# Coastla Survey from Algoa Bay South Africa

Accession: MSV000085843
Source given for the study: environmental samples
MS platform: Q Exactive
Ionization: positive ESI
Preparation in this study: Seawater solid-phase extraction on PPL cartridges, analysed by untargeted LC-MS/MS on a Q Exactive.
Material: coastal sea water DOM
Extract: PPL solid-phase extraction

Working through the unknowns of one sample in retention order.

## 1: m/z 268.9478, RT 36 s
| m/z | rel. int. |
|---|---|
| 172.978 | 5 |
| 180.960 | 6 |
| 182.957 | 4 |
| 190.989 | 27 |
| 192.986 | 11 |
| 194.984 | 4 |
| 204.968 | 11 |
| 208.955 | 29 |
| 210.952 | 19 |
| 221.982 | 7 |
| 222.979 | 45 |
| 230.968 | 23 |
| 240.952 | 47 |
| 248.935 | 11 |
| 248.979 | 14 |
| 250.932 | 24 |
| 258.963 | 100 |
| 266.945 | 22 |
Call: Reads as inorganic or metal-containing ion. Confidence 0.80.

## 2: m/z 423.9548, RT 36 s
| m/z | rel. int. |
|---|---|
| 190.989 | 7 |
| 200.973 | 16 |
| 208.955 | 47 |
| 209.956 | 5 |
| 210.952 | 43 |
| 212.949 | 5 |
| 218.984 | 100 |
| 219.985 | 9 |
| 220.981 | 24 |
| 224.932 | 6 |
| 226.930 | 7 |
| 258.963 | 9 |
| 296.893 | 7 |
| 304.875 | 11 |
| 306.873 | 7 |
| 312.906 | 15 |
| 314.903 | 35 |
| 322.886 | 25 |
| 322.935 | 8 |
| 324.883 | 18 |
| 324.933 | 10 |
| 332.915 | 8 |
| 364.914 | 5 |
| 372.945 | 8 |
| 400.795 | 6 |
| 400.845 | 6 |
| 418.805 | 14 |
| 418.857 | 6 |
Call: Reads as inorganic or metal-containing ion. Confidence 0.80.

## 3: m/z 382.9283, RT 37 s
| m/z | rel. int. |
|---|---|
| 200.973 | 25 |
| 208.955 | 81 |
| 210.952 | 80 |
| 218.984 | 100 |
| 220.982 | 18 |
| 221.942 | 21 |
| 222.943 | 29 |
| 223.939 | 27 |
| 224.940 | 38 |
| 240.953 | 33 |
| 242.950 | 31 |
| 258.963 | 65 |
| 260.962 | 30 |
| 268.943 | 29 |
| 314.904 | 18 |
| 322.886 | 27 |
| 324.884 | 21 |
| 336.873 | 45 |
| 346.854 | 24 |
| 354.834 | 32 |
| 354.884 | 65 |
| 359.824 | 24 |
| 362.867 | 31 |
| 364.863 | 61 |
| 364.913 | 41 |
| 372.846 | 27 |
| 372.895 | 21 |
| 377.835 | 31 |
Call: Reads as inorganic or metal-containing ion. Confidence 0.65.

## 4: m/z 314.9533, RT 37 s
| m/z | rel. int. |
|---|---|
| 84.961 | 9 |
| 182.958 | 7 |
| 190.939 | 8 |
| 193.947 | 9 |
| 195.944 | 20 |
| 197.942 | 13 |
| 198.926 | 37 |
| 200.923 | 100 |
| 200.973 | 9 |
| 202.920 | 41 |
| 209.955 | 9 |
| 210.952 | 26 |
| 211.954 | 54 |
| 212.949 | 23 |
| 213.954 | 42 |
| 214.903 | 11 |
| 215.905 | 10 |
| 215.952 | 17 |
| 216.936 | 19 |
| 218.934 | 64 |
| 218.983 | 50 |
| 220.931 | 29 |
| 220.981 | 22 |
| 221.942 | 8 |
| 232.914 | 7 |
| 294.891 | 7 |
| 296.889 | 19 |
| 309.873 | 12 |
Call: Reads as inorganic or metal-containing ion. Confidence 0.65.

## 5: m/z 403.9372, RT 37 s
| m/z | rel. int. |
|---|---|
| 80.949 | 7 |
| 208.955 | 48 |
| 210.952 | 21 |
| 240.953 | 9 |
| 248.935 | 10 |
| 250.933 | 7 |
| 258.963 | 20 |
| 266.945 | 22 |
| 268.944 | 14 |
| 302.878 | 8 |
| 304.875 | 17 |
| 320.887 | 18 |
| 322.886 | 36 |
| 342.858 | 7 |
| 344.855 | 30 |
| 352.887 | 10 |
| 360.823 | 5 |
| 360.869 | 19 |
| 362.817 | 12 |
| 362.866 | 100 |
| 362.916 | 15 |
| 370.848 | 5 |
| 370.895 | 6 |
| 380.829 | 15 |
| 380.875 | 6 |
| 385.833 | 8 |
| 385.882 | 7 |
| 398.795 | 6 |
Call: Reads as inorganic or metal-containing ion. Confidence 0.65.

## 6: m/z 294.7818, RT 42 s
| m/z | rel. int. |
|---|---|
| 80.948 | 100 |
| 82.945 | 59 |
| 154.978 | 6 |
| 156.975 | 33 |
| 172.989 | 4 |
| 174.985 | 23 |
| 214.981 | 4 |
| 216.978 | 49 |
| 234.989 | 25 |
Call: Reads as inorganic or metal-containing ion. Confidence 0.80.

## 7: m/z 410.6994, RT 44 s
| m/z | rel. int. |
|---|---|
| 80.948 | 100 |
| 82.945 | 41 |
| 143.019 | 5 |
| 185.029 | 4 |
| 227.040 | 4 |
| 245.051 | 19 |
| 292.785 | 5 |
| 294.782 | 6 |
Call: Reads as inorganic or metal-containing ion. Confidence 0.80.

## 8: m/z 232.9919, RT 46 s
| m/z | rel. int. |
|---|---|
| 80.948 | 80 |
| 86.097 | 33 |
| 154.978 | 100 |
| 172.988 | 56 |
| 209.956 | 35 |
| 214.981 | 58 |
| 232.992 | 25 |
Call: Reads as inorganic or metal-containing ion. Confidence 0.80.

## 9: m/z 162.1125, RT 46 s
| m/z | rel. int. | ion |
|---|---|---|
| 100.076 | 11 | C5H10NO+ (C2H6O2 lost) |
| 118.086 | 76 | C5H12NO2+ (C2H4O lost) |
| 120.989 | 5 |  |
| 134.036 | 5 |  |
| 162.112 | 100 | precursor |
Call: Likely formula C7H16NO3 ([M]+, ion C7H16NO3+). Confidence 0.78.
Possible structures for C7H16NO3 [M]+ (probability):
  C[N+](C)(C)CC(=O)OCCO (in silico), p=17%
  none of these, p=83%

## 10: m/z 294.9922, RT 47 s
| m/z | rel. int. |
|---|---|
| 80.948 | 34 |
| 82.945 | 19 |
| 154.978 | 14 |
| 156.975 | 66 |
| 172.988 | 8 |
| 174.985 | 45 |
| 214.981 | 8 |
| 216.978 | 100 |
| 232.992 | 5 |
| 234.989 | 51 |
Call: Reads as inorganic or metal-containing ion. Confidence 0.80.

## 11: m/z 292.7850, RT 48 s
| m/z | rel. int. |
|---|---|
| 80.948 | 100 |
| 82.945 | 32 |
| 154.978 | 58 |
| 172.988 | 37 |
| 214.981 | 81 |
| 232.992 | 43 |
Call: Reads as inorganic or metal-containing ion. Confidence 0.80.

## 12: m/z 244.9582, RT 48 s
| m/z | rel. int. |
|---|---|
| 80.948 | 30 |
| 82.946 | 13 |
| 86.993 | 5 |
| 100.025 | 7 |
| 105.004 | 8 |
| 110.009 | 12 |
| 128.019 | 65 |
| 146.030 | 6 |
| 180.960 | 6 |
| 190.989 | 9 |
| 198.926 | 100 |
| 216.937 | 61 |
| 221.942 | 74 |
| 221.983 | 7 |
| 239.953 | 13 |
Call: Reads as inorganic or metal-containing ion. Confidence 0.80.

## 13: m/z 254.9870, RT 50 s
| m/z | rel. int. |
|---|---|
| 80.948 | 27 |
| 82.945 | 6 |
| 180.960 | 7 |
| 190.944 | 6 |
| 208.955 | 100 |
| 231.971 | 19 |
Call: Reads as inorganic or metal-containing ion. Confidence 0.80.

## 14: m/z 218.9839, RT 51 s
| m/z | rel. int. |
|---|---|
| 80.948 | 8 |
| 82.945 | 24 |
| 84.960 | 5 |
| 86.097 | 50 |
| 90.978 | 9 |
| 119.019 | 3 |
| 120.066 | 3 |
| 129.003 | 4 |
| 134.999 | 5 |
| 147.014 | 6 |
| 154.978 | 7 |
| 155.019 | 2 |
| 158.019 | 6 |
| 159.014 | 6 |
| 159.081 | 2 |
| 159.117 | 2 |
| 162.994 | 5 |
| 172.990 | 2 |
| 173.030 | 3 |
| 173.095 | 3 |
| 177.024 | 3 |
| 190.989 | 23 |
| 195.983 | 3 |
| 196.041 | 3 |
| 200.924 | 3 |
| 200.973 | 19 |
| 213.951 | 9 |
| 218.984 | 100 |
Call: Reads as inorganic or metal-containing ion. A better scan would help confirm this. Confidence 0.78.

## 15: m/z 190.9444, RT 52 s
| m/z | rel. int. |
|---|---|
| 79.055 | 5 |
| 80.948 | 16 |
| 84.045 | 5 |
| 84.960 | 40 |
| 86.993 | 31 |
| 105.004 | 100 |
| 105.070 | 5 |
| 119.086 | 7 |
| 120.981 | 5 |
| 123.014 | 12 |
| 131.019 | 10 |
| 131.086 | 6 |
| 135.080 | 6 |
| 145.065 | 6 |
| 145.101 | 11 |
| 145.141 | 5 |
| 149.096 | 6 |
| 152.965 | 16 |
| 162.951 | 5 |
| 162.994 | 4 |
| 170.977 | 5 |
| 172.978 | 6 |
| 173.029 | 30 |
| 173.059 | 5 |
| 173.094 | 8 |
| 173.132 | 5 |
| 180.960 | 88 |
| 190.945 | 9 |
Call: Unassigned.

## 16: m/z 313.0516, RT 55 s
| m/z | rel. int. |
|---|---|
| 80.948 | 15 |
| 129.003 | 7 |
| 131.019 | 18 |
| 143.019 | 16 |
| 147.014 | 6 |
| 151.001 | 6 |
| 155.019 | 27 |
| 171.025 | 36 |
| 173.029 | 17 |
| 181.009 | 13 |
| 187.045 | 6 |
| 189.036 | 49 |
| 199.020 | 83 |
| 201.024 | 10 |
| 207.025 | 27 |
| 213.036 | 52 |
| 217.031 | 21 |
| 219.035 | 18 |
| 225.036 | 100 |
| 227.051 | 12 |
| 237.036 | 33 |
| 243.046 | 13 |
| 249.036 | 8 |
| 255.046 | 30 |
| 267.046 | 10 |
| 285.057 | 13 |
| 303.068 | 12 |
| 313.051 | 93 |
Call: Precursor loses CO to 285.057, C3H2O3 to 227.051, C5H8O4 to 181.009. Candidate ion formulas, none certain: C8H13N2O11+, score 0.71. If right, neutral C8H12N2O11, [M+H]+. Under C8H13N2O11+: fragment formulas: 285.057 C7H13N2O10+, 267.046 C7H11N2O9+, 255.046 C6H11N2O9+, 249.036 C7H9N2O8+, 243.046 C5H11N2O9+, 237.036 C6H9N2O8+, 227.051 C5H11N2O8+, 225.036 C5H9N2O8+, 219.035 C4H11O10+, 217.031 C3H9N2O9+, 213.036 C4H9N2O8+, 207.025 C5H7N2O7+, 199.020 C3H7N2O8+, 189.036 C2H9N2O8+, 187.045 C4H11O8+, 181.009 C3H5N2O7+, 173.029 C3H9O8+, 171.025 C2H7N2O7+, 155.019 C3H7O7+, 143.019 C2H7O7+, 129.003 CH5O7+.

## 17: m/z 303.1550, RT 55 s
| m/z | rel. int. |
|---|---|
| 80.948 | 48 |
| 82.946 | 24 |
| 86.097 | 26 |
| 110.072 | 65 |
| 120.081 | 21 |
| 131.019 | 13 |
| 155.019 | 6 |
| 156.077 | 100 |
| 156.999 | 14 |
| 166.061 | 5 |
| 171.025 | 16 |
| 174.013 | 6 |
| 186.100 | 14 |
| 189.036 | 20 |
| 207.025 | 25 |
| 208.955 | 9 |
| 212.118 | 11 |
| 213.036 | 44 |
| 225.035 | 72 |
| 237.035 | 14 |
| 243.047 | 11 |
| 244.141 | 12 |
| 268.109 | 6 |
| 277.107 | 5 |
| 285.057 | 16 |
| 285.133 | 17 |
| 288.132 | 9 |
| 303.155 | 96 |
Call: Low-mass fragments fit 156.077 C6H10N3O2+, 120.081 C8H10N+, 110.072 C5H8N3+.

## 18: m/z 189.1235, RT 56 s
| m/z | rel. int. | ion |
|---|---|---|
| 84.081 | 4 | C5H10N+ (C3H7NO3 lost) |
| 84.960 | 21 |  |
| 86.097 | 10 | C5H12N+ (C3H5NO3 lost) |
| 100.991 | 13 |  |
| 102.971 | 4 |  |
| 111.044 | 4 | C6H7O2+ (C2H10N2O lost) |
| 112.076 | 6 | C6H10NO+ (C2H7NO2 lost) |
| 118.086 | 100 | C5H12NO2+ (C3H5NO lost) |
| 119.002 | 8 |  |
| 120.981 | 4 |  |
| 126.091 | 7 | C7H12NO+ (CH5NO2 lost) |
| 138.013 | 5 |  |
| 143.118 | 31 | C7H15N2O+ (CH2O2 lost) |
| 161.012 | 4 |  |
| 166.008 | 8 |  |
| 174.054 | 13 |  |
| 179.023 | 6 |  |
| 189.124 | 24 | precursor |
Call: Likely formula C8H16N2O3 ([M+H]+, ion C8H17N2O3+). Class: Carboxylic acids and derivatives. Confidence 0.88.
Possible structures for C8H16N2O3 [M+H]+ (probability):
  Ala-Val, CC(N)C(=O)NC(C(=O)O)C(C)C, p=15%
  none of these, p=85%

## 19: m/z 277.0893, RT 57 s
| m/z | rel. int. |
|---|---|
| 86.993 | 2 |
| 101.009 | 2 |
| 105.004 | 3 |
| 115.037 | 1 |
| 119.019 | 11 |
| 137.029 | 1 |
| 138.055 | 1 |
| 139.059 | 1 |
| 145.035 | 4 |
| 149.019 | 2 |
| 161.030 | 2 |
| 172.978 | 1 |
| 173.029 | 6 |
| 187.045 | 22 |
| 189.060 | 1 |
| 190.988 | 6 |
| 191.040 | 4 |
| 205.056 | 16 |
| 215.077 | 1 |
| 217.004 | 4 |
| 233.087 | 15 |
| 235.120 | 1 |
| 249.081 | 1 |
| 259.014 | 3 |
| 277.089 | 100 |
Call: Ion formula probably C9H18NaO8+. This ion alone may not settle the call.
